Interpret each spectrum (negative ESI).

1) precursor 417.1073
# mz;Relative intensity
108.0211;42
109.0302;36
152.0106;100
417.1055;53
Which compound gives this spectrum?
Tentatively O=C(O)c1cc(OC2OCC(O)C(O)C2OC2OCC(O)(CO)C2O)ccc1O or a related isomer (C17H22O12, [M-H]-). Likely class: Organooxygen compounds. It comes off at 2.8 min. Energy setting: 30.
Peak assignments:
- 417.1055: precursor
- 152.0106: C7H4O4-•
- 109.0302: C6H5O2-
- 108.0211: C6H4O2-•
Possible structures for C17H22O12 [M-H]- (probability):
- O=C(O)c1cc(OC2OCC(O)C(O)C2OC2OCC(O)(CO)C2O)ccc1O, p=30%
- none of these, p=70%

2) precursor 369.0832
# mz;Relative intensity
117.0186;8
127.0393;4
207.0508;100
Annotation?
C16H17O10-; most likely C16H18O10 as [M-H]-. No structure assigned. It comes off at 2.5 min. Energy setting: 30.
Peak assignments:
- 207.0508: C7H11O7-
- 117.0186: C4H5O4-
Possible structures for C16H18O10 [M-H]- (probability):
- O=C(C=Cc1ccc(O)c(O)c1)OC1CC(O)(C(=O)O)C(O)C(O)C1O, p=13%
- O=C(C=Cc1ccc(O)c(O)c1)OC1C(O)C(O)CC(O)(C(=O)O)C1O (in silico), p=6%
- none of these, p=81%

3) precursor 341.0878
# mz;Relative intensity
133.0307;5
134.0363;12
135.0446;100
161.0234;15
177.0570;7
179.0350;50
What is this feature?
Likely Caffeic acid 3-glucoside, O=C(O)C=Cc1ccc(O)c(OC2OC(CO)C(O)C(O)C2O)c1 or a close isomer (C15H18O9, [M-H]-). Likely class: Organooxygen compounds. It comes off at 2.8 min. Energy setting: 30.
Peak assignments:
- 179.0350: C9H7O4-
- 161.0234: C9H5O3-
- 135.0446: C8H7O2-
- 134.0363: C8H6O2-•
Possible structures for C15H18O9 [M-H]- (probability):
- Glucocaffeic acid, O=C(O)C=Cc1ccc(OC2OC(CO)C(O)C(O)C2O)c(O)c1, p=10%
- Caffeic acid hexoside, O=C(C=Cc1ccc(O)c(O)c1)OC1OC(CO)C(O)C(O)C1O, p=10%
- Caffeic acid 3-glucoside, O=C(O)C=Cc1ccc(O)c(OC2OC(CO)C(O)C(O)C2O)c1, p=6%
- none of these, p=74%

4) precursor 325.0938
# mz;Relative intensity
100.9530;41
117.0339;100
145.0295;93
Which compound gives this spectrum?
C15H17O8-; most likely C15H18O8 as [M-H]-. No structure assigned. Likely class: Cinnamic acids and derivatives. It comes off at 2.8 min. Energy setting: 30.
Peak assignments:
- 145.0295: C9H5O2-
- 117.0339: C8H5O-
Possible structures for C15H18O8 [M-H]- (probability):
- O=C(C=Cc1ccc(O)cc1)OC1C(O)C(O)C(O)C(O)C1O, p=37%
- O=C(C=Cc1ccc(O)cc1)OC1C(O)OC(CO)C(O)C1O, p=11%
- O=C(C=Cc1ccc(O)cc1)OCC1OC(O)C(O)C(O)C1O, p=8%
- 3-O-(cis-4-coumaroyl)-glucopyranose, O=C(C=Cc1ccc(O)cc1)OC1C(O)C(O)OC(CO)C1O, p=5%
- none of these, p=39%

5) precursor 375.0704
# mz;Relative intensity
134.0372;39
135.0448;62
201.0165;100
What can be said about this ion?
Likely Chlorogenic Acid, O=C(C=Cc1ccc(O)c(O)c1)OC1CC(O)(C(=O)O)CC(O)C1O or a close isomer (C16H18O9, [M+Na-2H]-). Likely class: Cinnamic acids and derivatives. Another ion of the same compound would help confirm this. It comes off at 2.9 min. Energy setting: 30.
Peak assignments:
- 201.0165: C9H6NaO4-
- 135.0448: C8H7O2-
- 134.0372: C8H6O2-•

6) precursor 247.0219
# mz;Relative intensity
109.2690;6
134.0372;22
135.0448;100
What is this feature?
C10H8NaO6-; most likely C9H8O4 as [M-H+HCOONa]-. No structure assigned. Another ion of the same compound would help confirm this. It comes off at 2.8 min. Energy setting: 30.
Peak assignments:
- 135.0448: C8H7O2-
- 134.0372: C8H6O2-•

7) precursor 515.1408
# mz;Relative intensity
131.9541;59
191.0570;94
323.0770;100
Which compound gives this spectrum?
Best ion formula, uncertain: C22H27O14-. This scan alone may not settle the call. It comes off at 2.6 min. Energy setting: 30.

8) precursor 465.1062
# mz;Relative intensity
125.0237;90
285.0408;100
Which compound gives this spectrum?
C21H21O12-; most likely C21H22O12 as [M-H]-. No structure assigned. This scan alone may not settle the call. It comes off at 2.6 min. Energy setting: 30.
Peak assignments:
- 285.0408: C15H9O6-
- 125.0237: C6H5O3-

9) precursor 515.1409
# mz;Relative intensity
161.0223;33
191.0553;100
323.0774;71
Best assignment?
Best ion formula, uncertain: C22H27O14-. It comes off at 2.8 min. Energy setting: 30.
Peak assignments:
- 323.0774: C15H15O8-
- 191.0553: C7H11O6-

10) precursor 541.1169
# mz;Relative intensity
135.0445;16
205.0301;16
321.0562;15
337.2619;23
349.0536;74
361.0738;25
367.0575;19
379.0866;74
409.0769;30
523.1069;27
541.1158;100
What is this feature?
Best ion formula, uncertain: C30H21O10-. This scan alone may not settle the call. It comes off at 2.9 min. Energy setting: 30.

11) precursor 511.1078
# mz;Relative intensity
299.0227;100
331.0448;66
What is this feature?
Composition C22H23O14-; not identified further. Another ion of the same compound would help confirm this. It comes off at 2.6 min. Energy setting: 30.

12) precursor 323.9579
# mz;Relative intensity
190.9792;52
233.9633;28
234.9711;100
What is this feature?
Likely inorganic or metal-containing ion. It comes off at 2.8 min. Energy setting: 30.

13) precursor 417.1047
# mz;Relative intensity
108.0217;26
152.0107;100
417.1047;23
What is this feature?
Tentatively O=C(O)c1cc(OC2OCC(O)C(O)C2OC2OCC(O)(CO)C2O)ccc1O or a related isomer (C17H22O12, [M-H]-). Likely class: Organooxygen compounds. It comes off at 2.7 min. Energy setting: 30.
Peak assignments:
- 417.1047: precursor
- 152.0107: C7H4O4-•
- 108.0217: C6H4O2-•
Possible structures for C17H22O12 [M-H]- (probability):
- O=C(O)c1cc(OC2OCC(O)C(O)C2OC2OCC(O)(CO)C2O)ccc1O, p=30%
- none of these, p=70%

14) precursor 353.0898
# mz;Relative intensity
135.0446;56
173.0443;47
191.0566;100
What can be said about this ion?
[M-H]- of C16H18O9: Chlorogenic Acid, O=C(C=Cc1ccc(O)c(O)c1)OC1CC(O)(C(=O)O)CC(O)C1O, or an isomer much like it. It comes off at 2.7 min. Energy setting: 30.
Peak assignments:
- 191.0566: C7H11O6-
- 173.0443: C7H9O5-
- 135.0446: C8H7O2-
Possible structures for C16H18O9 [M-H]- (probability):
- Chlorogenic Acid, O=C(C=Cc1ccc(O)c(O)c1)OC1CC(O)(C(=O)O)CC(O)C1O, p=46%
- Cryptochlorogenic acid, O=C(C=Cc1ccc(O)c(O)c1)OC1C(O)CC(O)(C(=O)O)CC1O, p=12%
- none of these, p=42%

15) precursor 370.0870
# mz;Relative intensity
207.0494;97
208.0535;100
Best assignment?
C16H17O10-; most likely C16H18O10 as [M-H]-. No structure assigned. What was isolated is the M+1 isotope of that ion. It comes off at 2.5 min. Energy setting: 30.

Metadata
Sample origin: Ipomoea batatas
Acquired on: Shimadzu LCMS-9030
Study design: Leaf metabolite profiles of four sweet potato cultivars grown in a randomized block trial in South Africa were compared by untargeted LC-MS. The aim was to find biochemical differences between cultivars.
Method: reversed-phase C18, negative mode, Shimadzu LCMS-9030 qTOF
Extract: 80% methanol
Strain: Atacama
Material: leaves
Sample metadata: number: 1
Data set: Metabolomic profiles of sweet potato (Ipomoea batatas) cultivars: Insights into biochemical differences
